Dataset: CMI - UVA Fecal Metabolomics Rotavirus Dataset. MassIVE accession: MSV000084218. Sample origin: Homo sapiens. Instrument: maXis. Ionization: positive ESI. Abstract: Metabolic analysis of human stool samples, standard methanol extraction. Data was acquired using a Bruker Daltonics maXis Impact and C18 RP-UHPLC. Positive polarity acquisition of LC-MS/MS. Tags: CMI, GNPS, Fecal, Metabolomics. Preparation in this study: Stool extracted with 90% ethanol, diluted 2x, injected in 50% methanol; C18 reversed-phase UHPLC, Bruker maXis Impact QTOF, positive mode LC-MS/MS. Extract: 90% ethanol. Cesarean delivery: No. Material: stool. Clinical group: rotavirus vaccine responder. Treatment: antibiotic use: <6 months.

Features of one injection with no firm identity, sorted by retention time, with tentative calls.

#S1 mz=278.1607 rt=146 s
261.1517 52; 260.1506 361 C12H22NO5+ loss of H2O; 246.0753 61; 235.1459 78; 215.1486 49; 148.1113 55 C10H14N+; 136.0759 999 C8H10NO+; 120.0832 64; 119.0472 101; 91.0537 71 C7H7+
Which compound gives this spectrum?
Ion C12H24NO6+, likely [M+H]+ of C12H23NO6; structure open. This scan alone may not settle the call.

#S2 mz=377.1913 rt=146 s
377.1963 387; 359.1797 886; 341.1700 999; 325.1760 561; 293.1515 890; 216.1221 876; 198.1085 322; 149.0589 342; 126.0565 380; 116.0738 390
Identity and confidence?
Tentative composition C16H29N2O8+. This scan alone may not settle the call.

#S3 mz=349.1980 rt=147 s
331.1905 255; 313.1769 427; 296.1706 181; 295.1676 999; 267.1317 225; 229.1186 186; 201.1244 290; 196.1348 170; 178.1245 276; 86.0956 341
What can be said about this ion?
Tentative composition C15H29N2O7+. This scan alone may not settle the call.

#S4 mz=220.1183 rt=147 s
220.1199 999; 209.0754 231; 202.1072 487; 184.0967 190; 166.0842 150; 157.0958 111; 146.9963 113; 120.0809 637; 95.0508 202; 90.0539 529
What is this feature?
Mass differences fit H2O to 202.1072, 2 H2O to 184.0967.

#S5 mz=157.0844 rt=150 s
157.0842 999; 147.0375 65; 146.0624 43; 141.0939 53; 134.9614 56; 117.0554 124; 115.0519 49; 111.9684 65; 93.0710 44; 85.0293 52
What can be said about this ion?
Unassigned.

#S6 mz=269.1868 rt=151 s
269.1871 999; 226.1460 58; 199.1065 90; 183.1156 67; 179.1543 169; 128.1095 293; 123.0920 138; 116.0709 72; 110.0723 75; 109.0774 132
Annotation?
Low-mass fragments fit 123.0920 C7H11N2+, 116.0709 C5H10NO2+.

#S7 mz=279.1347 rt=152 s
279.1365 242 precursor; 260.1497 370; 242.1394 157; 214.1453 87; 145.0744 83; 137.0802 95; 136.0763 999 C8H10NO+; 119.0493 165 C8H7O+; 116.0705 778 C5H10NO2+; 91.0549 177 C7H7+
Annotation?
Tentatively tyrosyl-proline, NC(Cc1ccc(O)cc1)C(=O)N1CCCC1C(=O)O or a related isomer (C14H18N2O4, [M+H]+).
Chance of each structure for C14H18N2O4 [M+H]+: tyrosyl-proline, NC(Cc1ccc(O)cc1)C(=O)N1CCCC1C(=O)O: 0.58 | not listed: 0.42

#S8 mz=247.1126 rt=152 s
247.1149 188; 202.1246 153; 201.1260 218; 199.1044 110; 132.1004 214; 128.1118 109; 117.0760 237; 116.0708 999 C5H10NO2+; 104.0531 480 C4H10NS+; 86.0960 192 C5H12N+
Which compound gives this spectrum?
Tentatively Methionylproline, CSCCC(N)C(=O)N1CCCC1C(=O)O or a related isomer (C10H18N2O3S, [M+H]+). Class: Carboxylic acids and derivatives. This scan alone may not settle the call.
Chance of each structure for C10H18N2O3S [M+H]+: Methionylproline, CSCCC(N)C(=O)N1CCCC1C(=O)O: 0.66 | not listed: 0.34

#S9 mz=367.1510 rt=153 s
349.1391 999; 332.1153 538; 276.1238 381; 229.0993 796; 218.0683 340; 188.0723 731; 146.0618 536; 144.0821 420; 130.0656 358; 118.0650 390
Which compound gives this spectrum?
The ion is C17H23N2O7+. This scan alone may not settle the call.

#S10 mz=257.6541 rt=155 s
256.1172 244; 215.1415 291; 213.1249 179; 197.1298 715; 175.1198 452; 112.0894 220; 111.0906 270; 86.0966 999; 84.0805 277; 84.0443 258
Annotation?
No confident match or formula.

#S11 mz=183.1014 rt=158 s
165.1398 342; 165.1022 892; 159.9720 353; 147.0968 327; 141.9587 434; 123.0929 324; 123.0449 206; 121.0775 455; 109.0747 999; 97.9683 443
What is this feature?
Low-mass fragments fit 123.0449 C7H7O2+.

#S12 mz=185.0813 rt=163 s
185.0816 999 precursor; 170.0581 79 C8H10O4+•; 155.0333 50 C7H7O4+ loss of C2H6; 154.0626 349 C8H10O3+•; 153.0556 653 C8H9O3+ loss of CH4O; 139.0386 132 C7H7O3+ loss of C2H6O; 126.0643 68; 125.0595 377 C7H9O2+ loss of C2H4O2; 110.0355 69 C6H6O2+•; 95.0121 62 C5H3O2+ loss of C4H10O2
What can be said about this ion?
[M+H]+ of C9H12O4; best candidate, uncertain: 3,4,5-Trimethoxyphenol, COc1cc(O)cc(OC)c1OC. Class: Phenols.
Chance of each structure for C9H12O4 [M+H]+: 3,4,5-Trimethoxyphenol, COc1cc(O)cc(OC)c1OC: 0.51 | 2,3,5-trimethoxyphenol, COc1cc(O)c(OC)c(OC)c1: 0.06 | 2,4,5-trimethoxyphenol, COc1cc(OC)c(OC)cc1O: 0.06 | 2,4,6-Trimethoxyphenol, COc1cc(OC)c(O)c(OC)c1: 0.05 | not listed: 0.32

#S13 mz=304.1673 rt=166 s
285.1254 231; 260.1132 196; 200.0910 348; 170.0621 216; 159.0928 738; 144.1025 999 C7H14NO2+; 144.0831 204; 132.0808 317 C9H10N+; 130.0654 156 C9H8N+; 82.0643 223 C5H8N+
Identity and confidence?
Ion C16H22N3O3+, likely [M+H]+ of C16H21N3O3; structure open. This scan alone may not settle the call.
Chance of each structure for C16H21N3O3 [M+H]+: tryptophylvaline, CC(C)C(NC(=O)C(N)Cc1c[nH]c2ccccc12)C(=O)O: 0.40 | Val-trp, CC(C)C(N)C(=O)NC(Cc1c[nH]c2ccccc12)C(=O)O: 0.08 | not listed: 0.52

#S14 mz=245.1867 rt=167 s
245.1836 94 precursor; 211.1339 144; 193.1230 81; 169.1234 85 C10H17O2+ loss of C2H8N2O; 151.1131 97; 133.1059 77; 103.0551 84 C8H7+; 99.0437 110 C5H7O2+; 97.0768 116 C5H9N2+; 86.0965 999 C5H12N+
What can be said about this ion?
Tentatively Leucylleucine, CC(C)CC(N)C(=O)NC(CC(C)C)C(=O)O or a related isomer (C12H24N2O3, [M+H]+).
Chance of each structure for C12H24N2O3 [M+H]+: Leucylleucine, CC(C)CC(N)C(=O)NC(CC(C)C)C(=O)O: 0.18 | H-Leu-Ile-OH, CCC(C)C(NC(=O)C(N)CC(C)C)C(=O)O: 0.05 | not listed: 0.77

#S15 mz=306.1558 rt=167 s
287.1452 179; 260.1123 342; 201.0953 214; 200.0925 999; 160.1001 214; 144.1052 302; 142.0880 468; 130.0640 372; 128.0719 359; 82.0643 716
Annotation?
Tentative composition C13H24NO7+.

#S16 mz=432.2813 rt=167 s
430.2269 96; 415.2564 537; 221.1413 133 C13H19NO2+•; 216.1589 89 C11H22NO3+; 216.1231 128 C10H18NO4+; 177.1129 388 C8H17O4+ (*CCOCCOCCOCCO); 133.0863 999 C6H13O3+ (*CCOCCOCCO); 89.0593 704 C4H9O2+ (*CCOCCO); 86.0956 153; 85.0281 93 C4H5O2+
Best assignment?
[M+NH4]+ of C18H38O10, probably Nonaethylene glycol, OCCOCCOCCOCCOCCOCCOCCOCCOCCO.
Chance of each structure for C18H38O10 [M+NH4]+: Nonaethylene glycol, OCCOCCOCCOCCOCCOCCOCCOCCOCCO: 0.83 | not listed: 0.17

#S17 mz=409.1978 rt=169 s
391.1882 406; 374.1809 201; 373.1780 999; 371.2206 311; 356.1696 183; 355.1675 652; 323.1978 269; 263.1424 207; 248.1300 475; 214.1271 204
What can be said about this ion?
Mass differences fit C3H2O3 to 323.1978.

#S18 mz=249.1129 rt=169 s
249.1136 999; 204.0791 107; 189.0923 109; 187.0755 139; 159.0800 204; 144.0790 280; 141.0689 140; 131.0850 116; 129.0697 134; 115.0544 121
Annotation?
Mass differences fit C2H4O2 to 189.0923. Low-mass fragments fit 131.0850 C10H11+, 129.0697 C10H9+, 115.0544 C9H7+.

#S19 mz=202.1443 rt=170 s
202.1444 999 precursor; 187.0987 85; 174.1500 44 C9H20NO2+ loss of CO; 142.1237 164 C8H16NO+ loss of C2H4O2; 118.0869 55 C5H12NO2+ loss of C5H8O; 117.0519 41; 116.0713 184 C5H10NO2+ loss of C5H10O; 99.0447 37 C5H7O2+; 98.0596 58 C5H8NO+; 86.0969 86 C5H12N+
What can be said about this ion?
Ion C10H20NO3+, likely [M+H]+ of C10H19NO3; structure open.

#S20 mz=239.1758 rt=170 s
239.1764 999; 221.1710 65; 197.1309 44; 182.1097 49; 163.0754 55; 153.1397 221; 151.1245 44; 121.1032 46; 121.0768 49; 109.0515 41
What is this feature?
Tentative composition C13H23N2O2+. This scan alone may not settle the call.

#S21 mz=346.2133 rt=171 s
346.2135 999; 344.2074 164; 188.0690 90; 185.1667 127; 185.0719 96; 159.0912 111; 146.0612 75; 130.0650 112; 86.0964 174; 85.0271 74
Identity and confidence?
Tentative composition C19H28N3O3+.

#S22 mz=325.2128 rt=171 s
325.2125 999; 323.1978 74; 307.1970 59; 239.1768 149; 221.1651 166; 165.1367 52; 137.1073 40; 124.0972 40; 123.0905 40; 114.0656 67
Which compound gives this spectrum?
Ion C17H29N2O4+, likely [M+H]+ of C17H28N2O4; structure open.

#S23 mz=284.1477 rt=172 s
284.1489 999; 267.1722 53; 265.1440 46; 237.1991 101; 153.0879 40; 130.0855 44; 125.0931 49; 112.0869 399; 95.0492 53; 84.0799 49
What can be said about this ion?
Low-mass fragments fit 112.0869 C5H10N3+, 95.0492 C6H7O+.

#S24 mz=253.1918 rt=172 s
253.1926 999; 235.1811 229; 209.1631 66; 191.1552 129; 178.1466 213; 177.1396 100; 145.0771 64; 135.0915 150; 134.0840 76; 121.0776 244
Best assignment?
Tentative composition C14H25N2O2+.

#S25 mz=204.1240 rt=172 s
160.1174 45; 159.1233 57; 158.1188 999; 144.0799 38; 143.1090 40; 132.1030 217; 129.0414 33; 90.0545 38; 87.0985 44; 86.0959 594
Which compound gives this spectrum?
The ion is C9H18NO4+. This scan alone may not settle the call.

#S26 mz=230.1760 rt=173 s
230.1779 413 precursor; 195.1070 46; 185.1716 214; 184.1707 999 C11H22NO+ loss of CH2O2; 177.0233 49; 169.0877 58; 166.1586 125 C11H20N+ loss of CH2O2 + H2O; 153.0877 47; 95.0860 57 C7H11+; 86.0954 148
What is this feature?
Ion C12H24NO3+, likely [M+H]+ of C12H23NO3; structure open.

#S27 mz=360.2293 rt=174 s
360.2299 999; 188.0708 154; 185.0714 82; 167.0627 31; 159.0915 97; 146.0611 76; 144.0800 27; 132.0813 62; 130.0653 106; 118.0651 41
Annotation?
Low-mass fragments fit 159.0915 C10H11N2+, 132.0813 C9H10N+, 130.0653 C9H8N+, 118.0651 C8H8N+. Often a marker: 159.0915 (tryptophan immonium), 130.0653 (indole methylene); isomers are possible. Candidate ion formulas, none certain: C20H30N3O3+ (73% of fragment height).

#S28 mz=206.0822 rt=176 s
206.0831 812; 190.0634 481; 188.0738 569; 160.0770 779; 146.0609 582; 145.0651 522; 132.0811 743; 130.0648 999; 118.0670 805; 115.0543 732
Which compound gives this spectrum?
Mass differences fit CH2O2 to 160.0770, C2H4O2 to 146.0609, C2H2O3 to 132.0811. Low-mass fragments fit 132.0811 C9H10N+, 130.0648 C9H8N+, 115.0543 C9H7+. Often a marker: 130.0648 (indole methylene); isomers are possible.

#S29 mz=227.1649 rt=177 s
209.1538 999 C13H21O2+ loss of H2O; 191.1431 406 C13H19O+ loss of 2 H2O; 173.1318 304 C13H17+ loss of 3 H2O; 169.1220 262 C10H17O2+ loss of C3H6O; 151.1136 761; 149.1333 229 C11H17+ loss of C2H6O3; 127.1116 622 C8H15O+; 127.0761 288 C7H11O2+; 123.0811 559 C8H11O+; 109.1011 919 C8H13+
What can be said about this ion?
Ion C13H23O3+, likely [M+H]+ of C13H22O3; structure open.
Chance of each structure for C13H22O3 [M+H]+: 6,6-dimethyl-2,5,10-undecanetrione, CC(=O)CCCC(C)(C)C(=O)CCC(C)=O: 0.19 | not listed: 0.81

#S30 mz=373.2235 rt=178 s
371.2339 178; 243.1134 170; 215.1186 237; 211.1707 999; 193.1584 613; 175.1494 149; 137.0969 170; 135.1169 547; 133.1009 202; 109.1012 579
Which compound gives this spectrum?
Ion C19H33O7+, likely [M+H]+ of C19H32O7; structure open.

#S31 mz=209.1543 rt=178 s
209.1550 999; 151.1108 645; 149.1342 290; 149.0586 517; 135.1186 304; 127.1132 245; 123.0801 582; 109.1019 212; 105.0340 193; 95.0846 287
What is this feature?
Low-mass fragments fit 109.1019 C8H13+.

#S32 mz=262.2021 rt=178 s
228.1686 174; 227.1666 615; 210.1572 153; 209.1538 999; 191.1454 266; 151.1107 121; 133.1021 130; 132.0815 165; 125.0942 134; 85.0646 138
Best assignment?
The ion is C13H28NO4+.

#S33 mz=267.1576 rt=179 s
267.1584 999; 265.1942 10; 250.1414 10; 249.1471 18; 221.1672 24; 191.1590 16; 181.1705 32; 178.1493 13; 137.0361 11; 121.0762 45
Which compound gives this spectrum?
Mass differences fit H2O to 249.1471. Low-mass fragments fit 121.0762 C7H9N2+.

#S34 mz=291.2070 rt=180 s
291.2103 199 precursor; 207.0925 93; 202.1070 102; 178.0868 625 C10H12NO2+; 171.1203 98; 170.1185 999 C9H16NO2+; 160.0786 174; 134.0986 143; 132.0803 194 C9H10N+; 107.0868 95
Best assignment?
Ion C17H27N2O2+, likely [M+H]+ of C17H26N2O2; structure open.
